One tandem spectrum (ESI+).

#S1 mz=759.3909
STRONG: 644.3127 [C33H49NaO11+•] / 759.3876 [precursor]
MEDIUM: 255.0828 [C10H16NaO6+] / 333.1652 [C17H26NaO5+] / 401.1910 [C21H30NaO6+] / 605.3256 [C31H50NaO10+ (loss of C8H10O3)] / 606.3295 / 645.3170
WEAK: 184.0725 [C9H12O4+•] / 290.1116 / 334.1688 / 378.1637 / 419.2017 [C21H32NaO7+] / 436.1673 / 461.2129 / 491.2183 / 629.2912 / 630.2805
Annotation: Tentative composition C39H60NaO13+. Eluted at 9.5 min.

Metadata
Source given for the study: environmental samples
MS platform: LTQ Orbitrap Elite
Material: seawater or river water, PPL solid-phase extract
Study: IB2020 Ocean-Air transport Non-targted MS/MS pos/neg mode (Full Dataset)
